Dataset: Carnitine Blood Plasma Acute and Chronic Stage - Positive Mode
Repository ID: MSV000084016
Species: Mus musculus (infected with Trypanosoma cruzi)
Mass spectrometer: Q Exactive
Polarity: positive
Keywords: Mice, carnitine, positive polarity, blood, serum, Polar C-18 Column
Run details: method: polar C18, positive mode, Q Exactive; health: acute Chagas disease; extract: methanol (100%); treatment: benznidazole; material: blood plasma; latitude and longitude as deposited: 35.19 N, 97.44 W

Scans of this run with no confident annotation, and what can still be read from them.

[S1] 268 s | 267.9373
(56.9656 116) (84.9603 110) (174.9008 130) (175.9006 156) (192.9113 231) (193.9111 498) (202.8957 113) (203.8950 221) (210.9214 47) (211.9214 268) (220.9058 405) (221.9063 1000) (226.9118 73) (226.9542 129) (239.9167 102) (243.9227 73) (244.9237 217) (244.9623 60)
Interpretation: Reads as inorganic or metal-containing ion. (p = 0.65)

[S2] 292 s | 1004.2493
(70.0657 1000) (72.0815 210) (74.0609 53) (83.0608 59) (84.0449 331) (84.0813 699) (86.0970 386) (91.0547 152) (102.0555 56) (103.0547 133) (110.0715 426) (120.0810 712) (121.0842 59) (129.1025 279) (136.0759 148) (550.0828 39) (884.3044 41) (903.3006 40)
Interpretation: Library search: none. No formula scored well. By mass alone: 136.0759 C8H10NO+, 129.1025 C6H13N2O+, 120.0810 C8H10N+, 110.0715 C5H8N3+, 103.0547 C8H7+, 102.0555 C4H8NO2+, 91.0547 C7H7+, 86.0970 C5H12N+, 84.0813 C5H10N+, 84.0449 C4H6NO+, 83.0608 C4H7N2+, 72.0815 C4H10N+, 70.0657 C4H8N+.

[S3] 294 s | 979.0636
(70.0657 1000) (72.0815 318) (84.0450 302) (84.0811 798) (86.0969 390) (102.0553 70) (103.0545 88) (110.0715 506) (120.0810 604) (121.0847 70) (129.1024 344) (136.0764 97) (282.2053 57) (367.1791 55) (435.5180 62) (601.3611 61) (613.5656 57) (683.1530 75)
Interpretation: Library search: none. No formula scored well. By mass alone: 136.0764 C8H10NO+, 129.1024 C6H13N2O+, 120.0810 C8H10N+, 110.0715 C5H8N3+, 103.0545 C8H7+, 102.0553 C4H8NO2+, 86.0969 C5H12N+, 84.0811 C5H10N+, 84.0450 C4H6NO+, 72.0815 C4H10N+, 70.0657 C4H8N+.

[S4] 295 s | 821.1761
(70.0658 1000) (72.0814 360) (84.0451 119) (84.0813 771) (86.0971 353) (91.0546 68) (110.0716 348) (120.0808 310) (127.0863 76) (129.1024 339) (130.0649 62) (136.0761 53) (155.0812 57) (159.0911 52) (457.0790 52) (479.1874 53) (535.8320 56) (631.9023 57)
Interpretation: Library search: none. No formula scored well. By mass alone: 136.0761 C8H10NO+, 130.0649 C9H8N+, 129.1024 C6H13N2O+, 120.0808 C8H10N+, 110.0716 C5H8N3+, 91.0546 C7H7+, 86.0971 C5H12N+, 84.0813 C5H10N+, 84.0451 C4H6NO+, 72.0814 C4H10N+, 70.0658 C4H8N+.

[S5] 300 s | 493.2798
(57.8311 47) (67.4129 42) (70.6795 214) (70.6833 52) (107.0497 178) [C7H7O+] (107.2190 42) (127.2403 43) (135.0804 916) [C9H11O+] (180.2353 49) (201.4296 52) (209.1171 1000) [C12H17O3+] (223.5424 48)
Interpretation: Ion formula C27H41O8+; adduct and structure open. Class: Benzene and substituted derivatives. (p = 1.00)

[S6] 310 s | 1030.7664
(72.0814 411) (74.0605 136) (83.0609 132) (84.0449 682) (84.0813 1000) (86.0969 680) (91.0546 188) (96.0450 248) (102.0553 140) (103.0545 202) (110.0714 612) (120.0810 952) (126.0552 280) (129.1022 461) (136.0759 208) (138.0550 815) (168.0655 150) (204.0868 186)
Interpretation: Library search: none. No formula scored well. By mass alone: 136.0759 C8H10NO+, 126.0552 C6H8NO2+, 120.0810 C8H10N+, 110.0714 C5H8N3+, 103.0545 C8H7+, 102.0553 C4H8NO2+, 96.0450 C5H6NO+, 91.0546 C7H7+, 86.0969 C5H12N+, 84.0813 C5H10N+, 84.0449 C4H6NO+, 83.0609 C4H7N2+, 74.0605 C3H8NO+, 72.0814 C4H10N+.

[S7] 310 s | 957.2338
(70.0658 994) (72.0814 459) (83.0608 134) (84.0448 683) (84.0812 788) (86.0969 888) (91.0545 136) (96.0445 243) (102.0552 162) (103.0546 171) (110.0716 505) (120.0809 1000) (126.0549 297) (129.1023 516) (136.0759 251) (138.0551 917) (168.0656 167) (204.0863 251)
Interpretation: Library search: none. No formula scored well. By mass alone: 138.0551 C7H8NO2+, 136.0759 C8H10NO+, 120.0809 C8H10N+, 110.0716 C5H8N3+, 103.0546 C8H7+, 102.0552 C4H8NO2+, 96.0445 C5H6NO+, 91.0545 C7H7+, 86.0969 C5H12N+, 84.0812 C5H10N+, 84.0448 C4H6NO+, 83.0608 C4H7N2+, 72.0814 C4H10N+, 70.0658 C4H8N+.

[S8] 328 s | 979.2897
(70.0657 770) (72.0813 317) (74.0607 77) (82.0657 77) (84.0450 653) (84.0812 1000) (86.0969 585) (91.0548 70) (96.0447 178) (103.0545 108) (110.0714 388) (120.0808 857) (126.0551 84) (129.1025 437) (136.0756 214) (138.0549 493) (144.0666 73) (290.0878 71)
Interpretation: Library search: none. No formula scored well. By mass alone: 144.0666 C6H10NO3+, 129.1025 C6H13N2O+, 126.0551 C6H8NO2+, 120.0808 C8H10N+, 110.0714 C5H8N3+, 103.0545 C8H7+, 96.0447 C5H6NO+, 91.0548 C7H7+, 86.0969 C5H12N+, 84.0812 C5H10N+, 84.0450 C4H6NO+, 82.0657 C5H8N+, 74.0607 C3H8NO+, 72.0813 C4H10N+, 70.0657 C4H8N+.

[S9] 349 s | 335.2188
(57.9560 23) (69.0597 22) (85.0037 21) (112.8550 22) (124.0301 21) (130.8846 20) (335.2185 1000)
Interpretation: Ion formula C18H32NaO4+; adduct and structure open. Another ion of the same compound would help confirm this.

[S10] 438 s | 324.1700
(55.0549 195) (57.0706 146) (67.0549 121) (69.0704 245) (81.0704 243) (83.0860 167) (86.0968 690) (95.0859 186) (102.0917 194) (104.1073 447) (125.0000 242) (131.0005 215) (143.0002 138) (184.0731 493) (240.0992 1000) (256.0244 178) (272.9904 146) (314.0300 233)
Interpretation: Reads as metal adduct ion. (p = 0.55)

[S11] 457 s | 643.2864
(67.0548 168) [C5H7+] (79.0548 159) [C6H7+] (81.0704 124) [C6H9+] (86.0967 59) (91.0548 213) [C7H7+] (93.0700 137) [C7H9+] (95.0860 115) [C7H11+] (105.0704 69) [C8H9+] (176.9922 64) [C3H7NaO5P+] (184.0737 129) [C9H12O4+•] (203.0528 124) [C6H12NaO6+] (265.0078 186) (283.0183 567) (361.2737 53) (401.2657 75) (463.2214 589) [C23H37NaO6P+] (625.2808 52) (643.2837 1000) [C29H49NaO12P+ precursor]
Interpretation: Likely the lipid LPI 20:4 (C29H49O12P, [M+Na]+). (p = 0.90)

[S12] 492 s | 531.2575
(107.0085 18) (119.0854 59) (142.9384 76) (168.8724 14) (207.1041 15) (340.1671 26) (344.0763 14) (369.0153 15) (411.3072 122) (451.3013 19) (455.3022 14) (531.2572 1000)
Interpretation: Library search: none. No formula scored well. Losses from the precursor: SO3 to 451.3013. By mass alone: 119.0854 C9H11+.

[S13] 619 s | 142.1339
(56.0502 336) [C3H6N+ loss of C4H10N2] (59.0611 389) [C2H7N2+ loss of C5H9N] (59.9310 369) (70.0657 354) [C4H8N+ loss of C3H8N2] (72.0814 188) [C4H10N+ loss of C3H6N2] (83.0610 207) [C4H7N2+ loss of C3H9N] (84.0813 570) [C5H10N+ loss of C2H6N2] (97.0765 195) [C5H9N2+ loss of C2H7N] (98.0716 152) [C4H8N3+ loss of C3H8] (99.0923 202) [C5H11N2+ loss of C2H5N] (100.0510 413) (100.0873 497) [C4H10N3+ loss of C3H6] (100.9573 146) (111.0920 253) [C6H11N2+ loss of CH5N] (112.0872 214) [C5H10N3+ loss of C2H6] (118.9675 1000) (125.1076 412) [C7H13N2+ loss of NH3] (142.1339 500) [C7H16N3+ precursor]
Interpretation: Ion formula C7H16N3+; adduct and structure open. (p = 0.96)

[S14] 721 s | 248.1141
(68.0502 99) [C4H6N+] (70.0655 53) [C4H8N+] (73.0290 53) [C3H5O2+] (95.0609 311) [C5H7N2+] (107.0605 62) [C6H7N2+] (120.0554 120) [C6H6N3+] (122.0714 54) [C6H8N3+] (124.0870 868) [C6H10N3+] (125.0907 687) (134.0709 56) [C7H8N3+] (136.0620 75) [C5H6N5+] (137.0822 715) [C6H9N4+] (161.0822 1000) [C8H9N4+ loss of C3H5NO2] (165.0773 57) [C7H9N4O+ loss of C4H5NO] (179.0929 639) [C8H11N4O+ loss of C3H3NO] (202.1090 175) [C10H12N5+ loss of CH2O2] (207.0874 135) [C9H11N4O2+ loss of C2H3N] (220.1190 236) [C10H14N5O+ loss of CO]
Interpretation: Best ion formula, uncertain: C11H14N5O2+. (p = 0.61)
